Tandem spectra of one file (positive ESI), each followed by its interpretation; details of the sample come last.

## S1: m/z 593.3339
51.9662 (3), 56.0350 (3), 63.9380 (4), 69.8952 (3), 91.8894 (7), 114.9100 (4), 133.0863 (7), 180.1022 (60, C10H14NO2+), 230.8739 (4), 268.8307 (4), 301.1548 (100, C17H21N2O3+), 302.1587 (12), 356.8247 (4), 361.8560 (4), 391.2096 (4), 393.4597 (4), 400.7140 (5), 434.7282 (4), 588.2952 (5)
Annotation: Tentative composition C33H45N4O6+. Another ion of the same compound would help confirm this. Confidence 0.61. Retention time: 342 s.

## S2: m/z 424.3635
57.0704 (20, C4H9+), 71.0858 (14, C5H11+), 81.0702 (5, C6H9+), 85.1014 (12, C6H13+), 89.0598 (100), 90.9766 (24), 91.8891 (6), 95.0855 (14, C7H11+), 98.9843 (16), 109.1016 (8, C8H13+), 127.0159 (8), 133.0862 (56), 151.0969 (7, C6H15O4+), 155.0105 (40), 177.1129 (6), 183.0421 (88), 201.0528 (5), 220.9346 (22), 239.1490 (41, C10H23O6+), 288.9224 (8), 299.2581 (39), 300.2621 (8)
Annotation: [M+NH4]+ of C22H46O6; a weak lead is Laureth-5, CCCCCCCCCCCCOCCOCCOCCOCCOCCO or something close to it. Likely class: Organooxygen compounds. Confidence 0.58. Retention time: 367 s.
Possible structures for C22H46O6 [M+NH4]+ (probability): Laureth-5, CCCCCCCCCCCCOCCOCCOCCOCCOCCO 58%; CCCCCCCCCCC(C)OCCOCCOCCOCCOCCO 4%; not listed 38%

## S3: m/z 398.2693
55.0547 (9, C4H7+), 57.0704 (18, C4H9+), 71.0859 (8, C5H11+), 81.0700 (9, C6H9+), 83.0856 (9, C6H11+), 84.0810 (15, C5H10N+), 86.0966 (44, C5H12N+), 91.8887 (13), 95.0856 (13, C7H11+), 97.0650 (8, C6H9O+), 98.0966 (28, C6H12N+), 112.0763 (8, C6H10NO+), 123.0807 (10, C8H11O+), 123.1169 (9, C9H15+), 135.0445 (45, C8H7O2+), 147.0656 (11), 161.0296 (19), 199.0737 (19), 313.1801 (13, C20H25O3+), 335.2951 (16), 352.3221 (13), 398.2689 (100, C25H36NO3+ precursor)
Annotation: Ion C25H36NO3+, likely [M+H]+ of C25H35NO3; structure open. Confidence 0.80. Retention time: 394 s.
Possible structures for C25H35NO3 [M+H]+ (probability): O=C(C=CCCCCCCCCC=Cc1ccc2c(c1)OCO2)N1CCCCC1 22%; O=C(CCC=CCCCCCCC=Cc1ccc2c(c1)OCO2)N1CCCCC1 (in silico) 9%; not listed 69%

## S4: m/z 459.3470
69.0703 (23, C5H9+), 81.0700 (26, C6H9+), 83.0857 (16, C6H11+), 93.0699 (11, C7H9+), 95.0857 (18, C7H11+), 97.0650 (15, C6H9O+), 97.1013 (18, C7H13+), 107.0857 (19, C8H11+), 109.1013 (27, C8H13+), 119.0858 (99, C9H11+), 121.1013 (11, C9H13+), 123.1171 (15, C9H15+), 135.0808 (17, C9H11O+), 135.1172 (11, C10H15+), 148.9979 (29), 149.0964 (14, C10H13O+), 149.1328 (14, C11H17+), 165.0911 (100, C10H13O2+), 166.0945 (13), 177.0912 (10, C11H13O2+), 184.8895 (19), 205.1225 (20, C13H17O2+)
Annotation: Ion C29H47O4+, likely [M+H]+ of C29H46O4; structure open. Likely class: Prenol lipids. Confidence 0.86. Retention time: 399 s.
Possible structures for C29H46O4 [M+H]+ (probability): CC(=CCCC(C)CCCC(C)CCCC1(C)CCc2c(C)c(O)c(C)c(C)c2O1)C(=O)O (in silico) 13%; Cc1c(C)c2c(c(C=O)c1O)CCC(C)(C(=O)CCC(C)CCCC(C)CCCC(C)C)O2 4%; not listed 83%

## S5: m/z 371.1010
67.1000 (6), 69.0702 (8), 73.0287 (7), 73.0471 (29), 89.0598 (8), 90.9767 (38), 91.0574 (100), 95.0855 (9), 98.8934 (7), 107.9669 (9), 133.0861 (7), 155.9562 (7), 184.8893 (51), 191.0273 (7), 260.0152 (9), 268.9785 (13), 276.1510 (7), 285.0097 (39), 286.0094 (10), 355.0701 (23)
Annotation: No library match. No confident formula. Low-mass fragments fit 133.0861 C6H13O3+, 95.0855 C7H11+, 89.0598 C4H9O2+, 73.0287 C3H5O2+, 69.0702 C5H9+. Retention time: 415 s.

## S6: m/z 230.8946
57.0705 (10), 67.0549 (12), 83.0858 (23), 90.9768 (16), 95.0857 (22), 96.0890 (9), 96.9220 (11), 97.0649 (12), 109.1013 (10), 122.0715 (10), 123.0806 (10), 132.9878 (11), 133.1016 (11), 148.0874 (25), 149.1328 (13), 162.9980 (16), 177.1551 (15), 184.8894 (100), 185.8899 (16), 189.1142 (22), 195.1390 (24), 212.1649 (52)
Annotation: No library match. No confident formula. Losses from the precursor: CH2O2 to 184.8894. Retention time: 419 s.

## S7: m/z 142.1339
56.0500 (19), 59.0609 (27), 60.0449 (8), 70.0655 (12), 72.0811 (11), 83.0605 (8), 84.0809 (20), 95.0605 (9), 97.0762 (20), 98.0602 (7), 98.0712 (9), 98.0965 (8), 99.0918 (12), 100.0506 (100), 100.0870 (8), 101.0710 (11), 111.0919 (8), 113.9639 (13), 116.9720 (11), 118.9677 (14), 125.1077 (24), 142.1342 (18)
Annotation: Ion formula C7H16N3+; adduct and structure open. Retention time: 487 s.
